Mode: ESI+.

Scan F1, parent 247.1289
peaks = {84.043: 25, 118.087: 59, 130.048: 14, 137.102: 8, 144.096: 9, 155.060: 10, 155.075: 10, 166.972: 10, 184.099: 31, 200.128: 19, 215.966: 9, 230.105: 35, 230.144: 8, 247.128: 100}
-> Ion formula probably C10H19N2O5+. RT = 34 s

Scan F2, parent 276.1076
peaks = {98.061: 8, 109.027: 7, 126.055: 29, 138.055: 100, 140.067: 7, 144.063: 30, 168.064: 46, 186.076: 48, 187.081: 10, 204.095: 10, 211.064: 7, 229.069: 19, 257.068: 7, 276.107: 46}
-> Ion formula probably C11H18NO7+. A better scan would help confirm this. (p = 0.85). RT = 35 s.
Assigned peaks: 98.061 = C5H8NO+ (loss of C6H10O6) | 126.055 = C6H8NO2+ (loss of C5H10O5) | 138.055 = C7H8NO2+ (loss of C4H10O5) | 186.076 = C8H12NO4+ (loss of C3H6O3) | 229.069 = C10H13O6+ (loss of CH5NO) | 276.107 = precursor
Chance of each structure: 0.30 N-Acetylmuramic Acid, CC(=O)NC1C(O)OC(CO)C(O)C1OC(C)C(=O)O as [M+H-H2O]+ | 0.05 (5-acetamido-3,4,6-trihydroxyoxan-2-yl)methyl prop-2-enoate, C=CC(=O)OCC1OC(O)C(NC(C)=O)C(O)C1O as [M+H]+ | 0.05 C=CC(=O)OC1OC(CO)C(O)C(O)C1NC(C)=O as [M+H]+ | 0.60 something else

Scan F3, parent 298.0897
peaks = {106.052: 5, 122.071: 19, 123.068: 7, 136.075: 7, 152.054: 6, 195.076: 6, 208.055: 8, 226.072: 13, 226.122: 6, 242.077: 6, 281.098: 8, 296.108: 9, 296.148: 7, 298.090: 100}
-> Ion formula probably C11H17NNaO7+. Another ion of the same compound would help confirm this. RT = 35 s

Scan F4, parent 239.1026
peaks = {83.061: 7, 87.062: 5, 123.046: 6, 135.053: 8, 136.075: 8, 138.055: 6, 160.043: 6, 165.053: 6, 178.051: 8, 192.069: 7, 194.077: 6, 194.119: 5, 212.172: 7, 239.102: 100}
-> Ion formula probably C11H15N2O4+. RT = 35 s

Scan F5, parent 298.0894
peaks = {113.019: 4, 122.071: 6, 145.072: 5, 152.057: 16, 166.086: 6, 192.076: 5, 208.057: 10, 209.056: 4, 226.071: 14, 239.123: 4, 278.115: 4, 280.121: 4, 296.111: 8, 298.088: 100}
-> Ion formula probably C11H17NNaO7+. Another ion of the same compound would help confirm this. RT = 36 s

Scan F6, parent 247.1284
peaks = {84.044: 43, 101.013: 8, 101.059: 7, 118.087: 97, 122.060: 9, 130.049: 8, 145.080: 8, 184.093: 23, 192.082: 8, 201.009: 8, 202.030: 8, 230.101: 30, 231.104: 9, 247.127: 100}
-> Mass differences fit NH3 to 230.101, C5H7NO3 to 118.087. Low-mass fragments fit 130.049 C5H8NO3+, 118.087 C5H12NO2+. No confident formula. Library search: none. RT = 36 s

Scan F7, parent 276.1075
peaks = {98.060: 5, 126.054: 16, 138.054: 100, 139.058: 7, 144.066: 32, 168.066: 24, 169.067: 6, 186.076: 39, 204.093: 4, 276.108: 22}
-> [M+H-H2O]+ of C11H19NO8, probably N-Acetylmuramic Acid, CC(=O)NC1C(O)OC(CO)C(O)C1OC(C)C(=O)O. Likely class: Organooxygen compounds. (p = 0.74). RT = 37 s.
Assigned peaks: 98.060 = C5H8NO+ (loss of C6H10O6) | 126.054 = C6H8NO2+ (loss of C5H10O5) | 138.054 = C7H8NO2+ (loss of C4H10O5) | 144.066 = C6H10NO3+ (loss of C5H8O4) | 186.076 = C8H12NO4+ (loss of C3H6O3) | 276.108 = precursor
Chance of each structure: 0.74 N-Acetylmuramic Acid, CC(=O)NC1C(O)OC(CO)C(O)C1OC(C)C(=O)O as [M+H-H2O]+ | 0.13 CC(O)=NC1C2OCC(O2)C(O)C1OC(C)C(=O)O as [M+H]+ | 0.13 something else

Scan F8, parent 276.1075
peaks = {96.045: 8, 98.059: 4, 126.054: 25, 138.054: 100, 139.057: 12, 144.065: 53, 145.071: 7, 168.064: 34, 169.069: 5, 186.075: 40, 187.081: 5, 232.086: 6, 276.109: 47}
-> [M+H-H2O]+ of C11H19NO8, probably N-Acetylmuramic Acid, CC(=O)NC1C(O)OC(CO)C(O)C1OC(C)C(=O)O. Likely class: Organooxygen compounds. (p = 0.74). RT = 38 s.
Assigned peaks: 96.045 = C5H6NO+ (loss of C6H12O6) | 98.059 = C5H8NO+ (loss of C6H10O6) | 126.054 = C6H8NO2+ (loss of C5H10O5) | 138.054 = C7H8NO2+ (loss of C4H10O5) | 144.065 = C6H10NO3+ (loss of C5H8O4) | 168.064 = C8H10NO3+ (loss of C3H8O4) | 186.075 = C8H12NO4+ (loss of C3H6O3) | 276.109 = precursor
Chance of each structure: 0.74 N-Acetylmuramic Acid, CC(=O)NC1C(O)OC(CO)C(O)C1OC(C)C(=O)O as [M+H-H2O]+ | 0.13 CC(O)=NC1C2OCC(O2)C(O)C1OC(C)C(=O)O as [M+H]+ | 0.13 something else

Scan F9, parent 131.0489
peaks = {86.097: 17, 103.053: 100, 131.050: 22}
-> Mass differences fit CO to 103.053. No confident formula. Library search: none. RT = 39 s

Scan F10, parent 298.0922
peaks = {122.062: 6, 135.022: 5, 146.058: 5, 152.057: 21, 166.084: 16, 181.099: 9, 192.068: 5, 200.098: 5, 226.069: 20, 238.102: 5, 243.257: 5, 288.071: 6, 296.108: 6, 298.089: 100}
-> No confident formula. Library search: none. RT = 41 s

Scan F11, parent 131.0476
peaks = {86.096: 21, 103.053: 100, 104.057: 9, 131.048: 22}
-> Mass differences fit CO to 103.053. Low-mass fragments fit 103.053 C8H7+. No confident formula. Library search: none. RT = 42 s

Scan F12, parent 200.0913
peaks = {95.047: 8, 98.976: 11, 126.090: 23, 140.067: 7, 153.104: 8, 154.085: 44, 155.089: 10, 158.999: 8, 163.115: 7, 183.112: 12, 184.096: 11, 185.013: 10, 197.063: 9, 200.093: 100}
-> Mass differences fit CH2O2 to 154.085, C2H2O3 to 126.090. No confident formula. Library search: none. RT = 44 s

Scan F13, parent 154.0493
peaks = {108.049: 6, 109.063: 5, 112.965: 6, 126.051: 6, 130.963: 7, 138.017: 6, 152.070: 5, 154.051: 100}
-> Composition C7H8NO3+; not identified further. A better scan would help confirm this. RT = 45 s

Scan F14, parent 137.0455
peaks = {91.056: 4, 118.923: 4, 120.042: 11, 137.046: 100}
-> Likely formula C5H4N4O ([M+H]+, ion C5H5N4O+). (p = 0.87). RT = 45 s.
Assigned peaks: 120.042 = C5H4N4+• | 137.046 = precursor

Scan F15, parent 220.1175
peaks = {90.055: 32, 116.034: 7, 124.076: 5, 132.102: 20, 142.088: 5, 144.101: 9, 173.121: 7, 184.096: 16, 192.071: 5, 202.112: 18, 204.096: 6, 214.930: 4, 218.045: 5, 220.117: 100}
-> Tentatively pantothenic acid, CC(C)(CO)C(O)C(=O)NCCC(=O)O (C9H17NO5, [M+H]+). (p = 0.56). RT = 48 s.
Assigned peaks: 90.055 = C3H8NO2+ (loss of C6H10O3) | 116.034 = C4H6NO3+ (loss of C5H12O2) | 124.076 = C7H10NO+ (loss of C2H8O4) | 132.102 = C6H14NO2+ (loss of C3H4O3) | 144.101 = C7H14NO2+ (loss of C2H4O3) | 184.096 = C9H14NO3+ (loss of 2 H2O) | 220.117 = precursor
Chance of each structure for C9H17NO5 [M+H]+: 0.56 pantothenic acid, CC(C)(CO)C(O)C(=O)NCCC(=O)O | 0.03 3-[(2,4-dihydroxy-4-methylpentanoyl)amino]propanoic acid, CC(C)(O)CC(O)C(=O)NCCC(=O)O | 0.41 something else

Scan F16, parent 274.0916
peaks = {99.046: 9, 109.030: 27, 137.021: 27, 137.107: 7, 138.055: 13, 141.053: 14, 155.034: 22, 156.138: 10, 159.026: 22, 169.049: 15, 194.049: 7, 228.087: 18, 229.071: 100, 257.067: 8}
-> Low-mass fragments fit 155.034 C7H7O4+. Formula candidates: C11H16NO7+ (score 0.11, explains 24%). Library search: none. RT = 49 s

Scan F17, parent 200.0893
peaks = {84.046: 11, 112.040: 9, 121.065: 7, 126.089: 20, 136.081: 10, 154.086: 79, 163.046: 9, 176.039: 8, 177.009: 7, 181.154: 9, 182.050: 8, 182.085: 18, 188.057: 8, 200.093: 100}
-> Mass differences fit C2H2O3 to 126.089. No confident formula. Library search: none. RT = 49 s

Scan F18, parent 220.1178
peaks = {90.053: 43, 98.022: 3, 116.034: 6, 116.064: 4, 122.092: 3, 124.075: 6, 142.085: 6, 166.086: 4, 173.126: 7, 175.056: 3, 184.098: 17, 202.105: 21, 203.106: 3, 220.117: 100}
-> Composition C9H18NO5+; not identified further. A better scan would help confirm this. RT = 49 s

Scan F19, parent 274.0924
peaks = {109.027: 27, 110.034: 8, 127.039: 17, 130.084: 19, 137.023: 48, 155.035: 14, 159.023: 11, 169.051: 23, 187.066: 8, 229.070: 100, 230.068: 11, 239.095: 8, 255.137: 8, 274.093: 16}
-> Mass differences fit CH3NO to 229.070. Formula candidates: C11H16NO7+ (score 0.59, explains 32%). If right, neutral C11H15NO7, [M+H]+. If C11H16NO7+: main product ions: 229.070 C10H13O6+, 137.023 C7H5O3+, 127.039 C6H7O3+, 109.027 C6H5O2+. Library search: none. RT = 50 s

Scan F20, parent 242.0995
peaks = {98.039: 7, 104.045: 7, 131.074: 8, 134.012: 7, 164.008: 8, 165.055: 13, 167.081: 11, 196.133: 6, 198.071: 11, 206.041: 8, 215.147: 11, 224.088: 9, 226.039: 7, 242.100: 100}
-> Composition C9H17NNaO5+; not identified further. A better scan would help confirm this. RT = 50 s

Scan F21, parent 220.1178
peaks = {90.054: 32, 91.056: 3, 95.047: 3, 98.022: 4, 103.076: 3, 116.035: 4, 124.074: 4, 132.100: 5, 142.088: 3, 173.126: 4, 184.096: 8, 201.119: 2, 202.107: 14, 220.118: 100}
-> Tentatively pantothenic acid, CC(C)(CO)C(O)C(=O)NCCC(=O)O (C9H17NO5, [M+H]+). A better scan would help confirm this. (p = 0.52). RT = 50 s.
Assigned peaks: 90.054 = C3H8NO2+ (loss of C6H10O3) | 103.076 = C5H11O2+ (loss of C4H7NO3) | 116.035 = C4H6NO3+ (loss of C5H12O2) | 184.096 = C9H14NO3+ (loss of 2 H2O) | 202.107 = C9H16NO4+ (loss of H2O) | 220.118 = precursor
Chance of each structure for C9H17NO5 [M+H]+: 0.52 pantothenic acid, CC(C)(CO)C(O)C(=O)NCCC(=O)O | 0.48 something else

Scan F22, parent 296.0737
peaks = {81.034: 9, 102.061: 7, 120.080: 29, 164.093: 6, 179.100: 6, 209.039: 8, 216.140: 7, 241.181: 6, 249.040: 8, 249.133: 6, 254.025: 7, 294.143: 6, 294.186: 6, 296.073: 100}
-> Low-mass fragments fit 120.080 C8H10N+, 81.034 C5H5O+. Often a marker: 120.080 (phenylalanine immonium); isomers are possible. No confident formula. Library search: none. RT = 51 s

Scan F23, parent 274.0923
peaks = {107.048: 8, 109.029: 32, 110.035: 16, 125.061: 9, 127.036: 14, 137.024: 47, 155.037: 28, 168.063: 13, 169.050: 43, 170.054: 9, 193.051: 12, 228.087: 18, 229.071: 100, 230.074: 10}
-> Mass differences fit CH3NO to 229.071, CH2O2 to 228.087. Low-mass fragments fit 109.029 C6H5O2+. No confident formula. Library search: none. RT = 51 s

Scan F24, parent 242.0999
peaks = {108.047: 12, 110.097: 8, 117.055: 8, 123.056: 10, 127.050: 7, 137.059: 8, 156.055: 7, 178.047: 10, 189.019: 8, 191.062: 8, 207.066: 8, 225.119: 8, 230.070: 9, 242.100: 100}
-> Composition C9H17NNaO5+; not identified further. A better scan would help confirm this. RT = 51 s

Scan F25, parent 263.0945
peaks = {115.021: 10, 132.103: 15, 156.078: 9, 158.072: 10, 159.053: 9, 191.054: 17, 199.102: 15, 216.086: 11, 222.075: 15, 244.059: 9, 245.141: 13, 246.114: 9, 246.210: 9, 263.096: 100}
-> Composition C12H15N4OS+; not identified further. A better scan would help confirm this. RT = 52 s

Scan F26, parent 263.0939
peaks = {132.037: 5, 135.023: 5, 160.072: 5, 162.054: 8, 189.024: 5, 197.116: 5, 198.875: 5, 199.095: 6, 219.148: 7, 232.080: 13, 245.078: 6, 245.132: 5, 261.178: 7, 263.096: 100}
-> No confident formula. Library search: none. RT = 54 s

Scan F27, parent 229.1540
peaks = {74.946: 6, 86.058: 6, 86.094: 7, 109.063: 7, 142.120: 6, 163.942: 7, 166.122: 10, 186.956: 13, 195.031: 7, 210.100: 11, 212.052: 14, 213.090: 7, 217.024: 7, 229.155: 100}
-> Composition C11H21N2O3+; not identified further. A better scan would help confirm this. RT = 56 s

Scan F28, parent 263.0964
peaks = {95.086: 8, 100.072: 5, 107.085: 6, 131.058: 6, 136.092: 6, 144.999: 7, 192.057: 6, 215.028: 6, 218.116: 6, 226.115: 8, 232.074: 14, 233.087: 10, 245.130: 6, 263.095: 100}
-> Ion formula probably C12H15N4OS+. RT = 56 s

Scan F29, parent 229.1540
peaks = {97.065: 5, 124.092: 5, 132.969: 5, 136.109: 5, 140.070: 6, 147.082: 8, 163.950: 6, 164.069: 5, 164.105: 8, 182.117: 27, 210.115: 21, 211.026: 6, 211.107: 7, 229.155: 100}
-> Ion formula probably C11H21N2O3+. A better scan would help confirm this. RT = 60 s

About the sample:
Sample origin: Homo sapiens
Mass spectrometer: maXis
Study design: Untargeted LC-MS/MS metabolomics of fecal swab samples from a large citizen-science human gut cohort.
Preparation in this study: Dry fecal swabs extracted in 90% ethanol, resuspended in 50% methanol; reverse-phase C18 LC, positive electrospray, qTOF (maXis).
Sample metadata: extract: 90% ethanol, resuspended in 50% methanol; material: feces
Project: AmericanGut3K dataset
